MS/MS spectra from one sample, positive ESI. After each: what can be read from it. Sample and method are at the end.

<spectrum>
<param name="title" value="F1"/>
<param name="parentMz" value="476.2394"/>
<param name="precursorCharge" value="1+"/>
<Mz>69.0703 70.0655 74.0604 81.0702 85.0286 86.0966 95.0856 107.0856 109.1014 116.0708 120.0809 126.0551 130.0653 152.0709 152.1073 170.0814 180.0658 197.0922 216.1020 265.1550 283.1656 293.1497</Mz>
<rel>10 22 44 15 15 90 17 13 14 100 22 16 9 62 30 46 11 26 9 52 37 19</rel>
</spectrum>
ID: Low-mass fragments fit 170.0814 C8H12NO3+, 152.1073 C9H14NO+, 152.0709 C8H10NO2+, 130.0653 C9H8N+, 126.0551 C6H8NO2+, 120.0809 C8H10N+, 116.0708 C5H10NO2+, 109.1014 C8H13+, 107.0856 C8H11+, 95.0856 C7H11+, 86.0966 C5H12N+, 85.0286 C4H5O2+, 81.0702 C6H9+, 74.0604 C3H8NO+, 70.0655 C4H8N+, 69.0703 C5H9+. Possible markers: 120.0809 (phenylalanine immonium), 86.0966 (leucine or isoleucine immonium), 70.0655 (proline immonium). Ranked ion formulas (unconfirmed): C24H34N3O7+, score 0.45. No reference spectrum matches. Retention 3.4 min.

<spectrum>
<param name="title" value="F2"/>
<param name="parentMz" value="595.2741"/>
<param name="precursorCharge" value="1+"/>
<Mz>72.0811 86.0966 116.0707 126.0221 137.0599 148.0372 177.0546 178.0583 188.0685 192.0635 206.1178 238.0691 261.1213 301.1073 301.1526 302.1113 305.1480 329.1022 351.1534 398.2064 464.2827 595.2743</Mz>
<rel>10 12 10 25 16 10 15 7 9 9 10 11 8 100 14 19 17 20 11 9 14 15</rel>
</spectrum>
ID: Ion C29H40N4NaO8+, likely [M+Na]+ of C29H40N4O8; structure open. (p = 0.72). Retention 3.4 min.
Peaks:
  72.0811: C4H10N+
  86.0966: C5H12N+
  116.0707: C5H10NO2+
  137.0599: C8H9O2+
  148.0372: C6H7NNaO2+
  177.0546: C10H9O3+
  188.0685: C9H11NNaO2+
  192.0635: C8H11NNaO3+
  206.1178: C12H16NO2+
  238.0691: C9H13NNaO5+
  261.1213: C12H18N2NaO3+
  301.1526: C15H22N2NaO3+
  305.1480: C14H22N2NaO4+
  351.1534: C15H24N2NaO6+
  398.2064: C20H29N3NaO4+ loss of C9H11NO4
  595.2743: C29H40N4NaO8+ (precursor)

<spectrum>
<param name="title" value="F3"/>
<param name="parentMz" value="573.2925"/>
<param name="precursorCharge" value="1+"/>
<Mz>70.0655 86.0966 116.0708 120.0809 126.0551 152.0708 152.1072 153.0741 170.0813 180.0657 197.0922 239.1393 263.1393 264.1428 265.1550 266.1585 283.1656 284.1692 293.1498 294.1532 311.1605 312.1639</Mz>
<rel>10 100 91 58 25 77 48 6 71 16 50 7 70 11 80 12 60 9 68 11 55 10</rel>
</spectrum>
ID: Best ion formula, uncertain: C29H41N4O8+. This ion alone may not settle the call. (p = 0.72). Retention 3.4 min.
Peaks:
  70.0655: C4H8N+
  86.0966: C5H12N+
  116.0708: C5H10NO2+
  120.0809: C8H10N+
  126.0551: C6H8NO2+
  152.0708: C8H10NO2+
  152.1072: C9H14NO+
  170.0813: C8H12NO3+
  180.0657: C9H10NO3+
  197.0922: C9H13N2O3+
  239.1393: C12H19N2O3+
  263.1393: C14H19N2O3+
  265.1550: C14H21N2O3+
  283.1656: C14H23N2O4+
  293.1498: C15H21N2O4+
  311.1605: C15H23N2O5+

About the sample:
Organism: Mus musculus
Acquired on: Q Exactive
Sample: method: C18 positive mode DDA Q Exactive; material: feces
Data set: Maternal Infant Mouse Antibiotics
Tags: antibiotics, milk
